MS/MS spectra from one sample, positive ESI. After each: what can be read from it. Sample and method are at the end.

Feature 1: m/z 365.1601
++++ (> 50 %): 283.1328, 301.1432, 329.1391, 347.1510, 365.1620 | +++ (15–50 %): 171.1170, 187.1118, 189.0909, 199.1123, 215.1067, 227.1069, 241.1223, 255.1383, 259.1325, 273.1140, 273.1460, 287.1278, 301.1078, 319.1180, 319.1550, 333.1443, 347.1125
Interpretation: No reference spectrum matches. No confident formula. Low-mass fragments fit 171.1170 C13H15+. RT 304 s.

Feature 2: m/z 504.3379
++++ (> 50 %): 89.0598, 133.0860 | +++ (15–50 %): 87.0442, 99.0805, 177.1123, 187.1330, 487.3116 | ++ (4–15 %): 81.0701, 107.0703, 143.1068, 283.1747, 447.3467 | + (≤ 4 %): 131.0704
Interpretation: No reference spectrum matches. No confident formula. Low-mass fragments fit 143.1068 C8H15O2+, 133.0860 C6H13O3+, 107.0703 C4H11O3+, 99.0805 C6H11O+, 89.0598 C4H9O2+, 87.0442 C4H7O2+, 81.0701 C6H9+. Often a marker: 133.0860 (polyethylene glycol unit), 89.0598 (polyethylene glycol unit); isomers are possible. RT 308 s.

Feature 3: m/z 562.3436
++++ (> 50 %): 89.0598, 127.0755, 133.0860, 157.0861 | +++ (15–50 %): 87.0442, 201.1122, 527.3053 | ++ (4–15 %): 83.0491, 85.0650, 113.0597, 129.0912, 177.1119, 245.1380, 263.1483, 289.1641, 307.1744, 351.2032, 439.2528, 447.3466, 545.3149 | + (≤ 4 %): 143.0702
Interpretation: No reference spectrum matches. No confident formula. Low-mass fragments fit 157.0861 C8H13O3+, 133.0860 C6H13O3+, 129.0912 C7H13O2+, 127.0755 C7H11O2+, 113.0597 C6H9O2+, 89.0598 C4H9O2+, 87.0442 C4H7O2+, 85.0650 C5H9O+, 83.0491 C5H7O+. Often a marker: 133.0860 (polyethylene glycol unit), 89.0598 (polyethylene glycol unit); isomers are possible. RT 316 s.

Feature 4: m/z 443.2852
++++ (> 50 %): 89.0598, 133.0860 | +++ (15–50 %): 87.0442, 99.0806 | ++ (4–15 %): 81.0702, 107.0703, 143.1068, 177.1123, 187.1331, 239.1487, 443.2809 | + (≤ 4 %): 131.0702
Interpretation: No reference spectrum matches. No confident formula. Low-mass fragments fit 143.1068 C8H15O2+, 133.0860 C6H13O3+, 107.0703 C4H11O3+, 99.0806 C6H11O+, 89.0598 C4H9O2+, 87.0442 C4H7O2+, 81.0702 C6H9+. Often a marker: 133.0860 (polyethylene glycol unit), 89.0598 (polyethylene glycol unit); isomers are possible. RT 300 s.

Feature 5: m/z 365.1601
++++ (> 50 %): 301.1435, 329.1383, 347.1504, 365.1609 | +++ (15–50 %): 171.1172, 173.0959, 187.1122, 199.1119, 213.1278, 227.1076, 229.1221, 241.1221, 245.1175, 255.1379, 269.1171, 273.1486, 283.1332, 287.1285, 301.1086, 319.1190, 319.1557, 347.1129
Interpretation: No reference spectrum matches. No confident formula. Low-mass fragments fit 171.1172 C13H15+. RT 311 s.

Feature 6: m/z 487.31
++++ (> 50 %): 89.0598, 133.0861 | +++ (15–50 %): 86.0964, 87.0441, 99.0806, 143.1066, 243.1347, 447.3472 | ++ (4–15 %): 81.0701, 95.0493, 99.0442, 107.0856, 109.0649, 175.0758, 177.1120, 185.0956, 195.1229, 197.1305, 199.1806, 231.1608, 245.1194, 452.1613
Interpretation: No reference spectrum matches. No confident formula. Low-mass fragments fit 143.1066 C8H15O2+, 133.0861 C6H13O3+, 109.0649 C7H9O+, 107.0856 C8H11+, 99.0806 C6H11O+, 99.0442 C5H7O2+, 95.0493 C6H7O+, 89.0598 C4H9O2+, 87.0441 C4H7O2+, 86.0964 C5H12N+, 81.0701 C6H9+. Often a marker: 133.0861 (polyethylene glycol unit), 89.0598 (polyethylene glycol unit), 86.0964 (leucine or isoleucine immonium); isomers are possible. RT 317 s.

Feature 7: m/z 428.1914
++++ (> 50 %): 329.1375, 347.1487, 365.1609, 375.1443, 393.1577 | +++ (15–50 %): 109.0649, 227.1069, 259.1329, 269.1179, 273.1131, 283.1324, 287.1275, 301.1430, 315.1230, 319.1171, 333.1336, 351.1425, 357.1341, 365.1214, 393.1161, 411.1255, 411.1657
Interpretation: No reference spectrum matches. No confident formula. Low-mass fragments fit 109.0649 C7H9O+. RT 311 s.

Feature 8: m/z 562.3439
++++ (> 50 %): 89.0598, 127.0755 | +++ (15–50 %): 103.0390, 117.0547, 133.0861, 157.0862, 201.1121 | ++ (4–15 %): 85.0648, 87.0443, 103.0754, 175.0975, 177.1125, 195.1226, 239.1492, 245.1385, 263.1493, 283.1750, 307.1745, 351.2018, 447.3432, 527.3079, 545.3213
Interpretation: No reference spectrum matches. No confident formula. Low-mass fragments fit 157.0862 C8H13O3+, 133.0861 C6H13O3+, 127.0755 C7H11O2+, 117.0547 C5H9O3+, 103.0390 C4H7O3+, 89.0598 C4H9O2+, 87.0443 C4H7O2+. Often a marker: 133.0861 (polyethylene glycol unit), 89.0598 (polyethylene glycol unit); isomers are possible. RT 310 s.

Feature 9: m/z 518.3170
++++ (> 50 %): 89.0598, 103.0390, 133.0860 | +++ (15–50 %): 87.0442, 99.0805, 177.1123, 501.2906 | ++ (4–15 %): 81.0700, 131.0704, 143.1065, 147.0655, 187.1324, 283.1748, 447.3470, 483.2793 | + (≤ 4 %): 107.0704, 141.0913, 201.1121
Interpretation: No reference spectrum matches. No confident formula. Low-mass fragments fit 147.0655 C6H11O4+, 143.1065 C8H15O2+, 133.0860 C6H13O3+, 131.0704 C6H11O3+, 103.0390 C4H7O3+, 99.0805 C6H11O+, 89.0598 C4H9O2+, 87.0442 C4H7O2+, 81.0700 C6H9+. Often a marker: 133.0860 (polyethylene glycol unit), 89.0598 (polyethylene glycol unit); isomers are possible. RT 315 s.

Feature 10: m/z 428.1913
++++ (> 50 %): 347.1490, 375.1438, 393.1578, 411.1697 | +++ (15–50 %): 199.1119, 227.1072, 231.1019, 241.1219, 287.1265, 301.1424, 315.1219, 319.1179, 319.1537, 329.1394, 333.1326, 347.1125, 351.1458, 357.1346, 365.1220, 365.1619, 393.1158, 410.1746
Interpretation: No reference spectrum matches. No confident formula. RT 305 s.

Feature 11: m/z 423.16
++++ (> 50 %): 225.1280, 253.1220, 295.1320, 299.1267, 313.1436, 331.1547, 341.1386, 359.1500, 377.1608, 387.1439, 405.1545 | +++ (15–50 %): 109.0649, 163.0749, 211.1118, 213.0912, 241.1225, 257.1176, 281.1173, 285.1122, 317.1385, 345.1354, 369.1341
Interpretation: Probably not a sample metabolite as such: calcium adduct ion, CaC16H33NO7S+. This scan alone may not settle the call. (p = 0.80). RT 306 s.

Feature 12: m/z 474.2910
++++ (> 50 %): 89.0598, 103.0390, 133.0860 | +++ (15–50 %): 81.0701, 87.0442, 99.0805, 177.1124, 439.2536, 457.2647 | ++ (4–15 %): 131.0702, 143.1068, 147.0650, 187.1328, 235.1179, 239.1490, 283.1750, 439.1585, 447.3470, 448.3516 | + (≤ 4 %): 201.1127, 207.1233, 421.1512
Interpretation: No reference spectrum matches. No confident formula. Low-mass fragments fit 143.1068 C8H15O2+, 133.0860 C6H13O3+, 131.0702 C6H11O3+, 103.0390 C4H7O3+, 99.0805 C6H11O+, 89.0598 C4H9O2+, 87.0442 C4H7O2+, 81.0701 C6H9+. Often a marker: 133.0860 (polyethylene glycol unit), 89.0598 (polyethylene glycol unit); isomers are possible. RT 307 s.

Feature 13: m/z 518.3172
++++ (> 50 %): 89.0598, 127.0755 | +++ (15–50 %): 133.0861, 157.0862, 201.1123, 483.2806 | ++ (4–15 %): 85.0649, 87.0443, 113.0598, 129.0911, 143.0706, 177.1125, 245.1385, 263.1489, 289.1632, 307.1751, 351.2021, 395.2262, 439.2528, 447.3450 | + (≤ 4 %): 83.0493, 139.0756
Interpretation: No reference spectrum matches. No confident formula. Low-mass fragments fit 157.0862 C8H13O3+, 143.0706 C7H11O3+, 133.0861 C6H13O3+, 129.0911 C7H13O2+, 127.0755 C7H11O2+, 113.0598 C6H9O2+, 89.0598 C4H9O2+, 87.0443 C4H7O2+, 85.0649 C5H9O+. Often a marker: 133.0861 (polyethylene glycol unit), 89.0598 (polyethylene glycol unit); isomers are possible. RT 308 s.

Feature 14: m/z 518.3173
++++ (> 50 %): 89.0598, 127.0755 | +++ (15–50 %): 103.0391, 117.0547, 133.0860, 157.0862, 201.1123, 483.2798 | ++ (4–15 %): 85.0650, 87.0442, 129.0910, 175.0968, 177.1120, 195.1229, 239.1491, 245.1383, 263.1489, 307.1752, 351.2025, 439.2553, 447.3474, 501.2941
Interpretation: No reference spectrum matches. No confident formula. Low-mass fragments fit 157.0862 C8H13O3+, 133.0860 C6H13O3+, 127.0755 C7H11O2+, 117.0547 C5H9O3+, 103.0391 C4H7O3+, 89.0598 C4H9O2+, 87.0442 C4H7O2+. Often a marker: 133.0860 (polyethylene glycol unit), 89.0598 (polyethylene glycol unit); isomers are possible. RT 302 s.

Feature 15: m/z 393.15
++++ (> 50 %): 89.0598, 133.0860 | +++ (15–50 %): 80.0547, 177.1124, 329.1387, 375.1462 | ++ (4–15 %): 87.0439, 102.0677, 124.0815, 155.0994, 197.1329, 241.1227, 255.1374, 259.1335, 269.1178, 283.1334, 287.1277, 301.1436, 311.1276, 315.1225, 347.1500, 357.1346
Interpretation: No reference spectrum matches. No confident formula. Low-mass fragments fit 133.0860 C6H13O3+, 89.0598 C4H9O2+, 87.0439 C4H7O2+. Often a marker: 133.0860 (polyethylene glycol unit), 89.0598 (polyethylene glycol unit); isomers are possible. RT 313 s.

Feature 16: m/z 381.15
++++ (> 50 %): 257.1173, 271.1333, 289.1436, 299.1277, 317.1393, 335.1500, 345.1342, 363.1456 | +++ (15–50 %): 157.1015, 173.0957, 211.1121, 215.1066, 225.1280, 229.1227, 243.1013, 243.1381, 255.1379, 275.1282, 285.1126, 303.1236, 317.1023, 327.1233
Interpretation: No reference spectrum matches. No confident formula. Low-mass fragments fit 157.1015 C12H13+. RT 300 s.

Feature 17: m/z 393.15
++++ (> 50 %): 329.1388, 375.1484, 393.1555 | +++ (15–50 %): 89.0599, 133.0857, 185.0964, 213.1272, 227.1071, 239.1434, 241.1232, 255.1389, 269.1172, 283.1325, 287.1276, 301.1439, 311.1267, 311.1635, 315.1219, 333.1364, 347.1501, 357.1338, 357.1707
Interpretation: Probably not a sample metabolite as such: calcium adduct ion, CaC15H31NO6S+. (p = 0.64). RT 306 s.

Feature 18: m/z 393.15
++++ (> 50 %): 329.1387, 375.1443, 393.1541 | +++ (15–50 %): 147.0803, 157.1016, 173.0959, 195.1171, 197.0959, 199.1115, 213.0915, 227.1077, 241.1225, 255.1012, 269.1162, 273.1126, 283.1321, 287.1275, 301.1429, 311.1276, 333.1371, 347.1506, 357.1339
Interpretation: Probably not a sample metabolite as such: calcium adduct ion, CaC15H31NO6S+. (p = 0.68). RT 299 s.

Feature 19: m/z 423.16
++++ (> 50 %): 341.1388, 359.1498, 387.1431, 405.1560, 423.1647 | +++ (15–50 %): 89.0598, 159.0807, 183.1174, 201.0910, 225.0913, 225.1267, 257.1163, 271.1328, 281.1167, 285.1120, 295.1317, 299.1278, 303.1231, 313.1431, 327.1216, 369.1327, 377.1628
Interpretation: Probably not a sample metabolite as such: calcium adduct ion, CaC16H33NO7S+. (p = 0.57). RT 311 s.

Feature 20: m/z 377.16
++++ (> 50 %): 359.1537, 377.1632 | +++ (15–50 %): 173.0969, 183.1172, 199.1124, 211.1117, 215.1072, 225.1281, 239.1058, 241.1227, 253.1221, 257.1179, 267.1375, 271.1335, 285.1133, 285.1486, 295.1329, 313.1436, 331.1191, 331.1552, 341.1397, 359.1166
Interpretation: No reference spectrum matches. No confident formula. RT 313 s.

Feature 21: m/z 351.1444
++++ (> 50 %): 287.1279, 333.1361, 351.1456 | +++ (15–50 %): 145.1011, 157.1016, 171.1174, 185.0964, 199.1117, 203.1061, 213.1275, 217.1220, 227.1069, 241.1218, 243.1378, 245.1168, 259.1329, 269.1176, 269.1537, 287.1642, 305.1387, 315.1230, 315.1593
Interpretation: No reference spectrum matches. No confident formula. Low-mass fragments fit 171.1174 C13H15+, 157.1016 C12H13+, 145.1011 C11H13+. RT 303 s.

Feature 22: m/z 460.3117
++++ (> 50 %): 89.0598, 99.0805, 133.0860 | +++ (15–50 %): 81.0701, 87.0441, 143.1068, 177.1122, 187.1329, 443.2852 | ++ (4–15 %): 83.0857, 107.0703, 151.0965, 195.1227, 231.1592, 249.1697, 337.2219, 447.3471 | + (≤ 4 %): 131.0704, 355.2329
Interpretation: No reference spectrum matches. No confident formula. Low-mass fragments fit 143.1068 C8H15O2+, 133.0860 C6H13O3+, 107.0703 C4H11O3+, 99.0805 C6H11O+, 89.0598 C4H9O2+, 87.0441 C4H7O2+, 83.0857 C6H11+, 81.0701 C6H9+. Often a marker: 133.0860 (polyethylene glycol unit), 89.0598 (polyethylene glycol unit); isomers are possible. RT 304 s.

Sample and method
Source given for the study: environmental samples
Mass spectrometer: Q Exactive
Preparation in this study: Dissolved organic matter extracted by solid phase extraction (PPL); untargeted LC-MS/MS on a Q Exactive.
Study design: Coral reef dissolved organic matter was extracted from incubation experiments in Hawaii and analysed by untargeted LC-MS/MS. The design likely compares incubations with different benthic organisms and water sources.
Extract: solid phase extraction PPL
Material: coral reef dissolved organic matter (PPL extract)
Setting: coral reef incubation experiment
Study: Coral reef DOM - REACTOME Hawaii 2017
Keywords: Coral, Incubation, Marine DOM
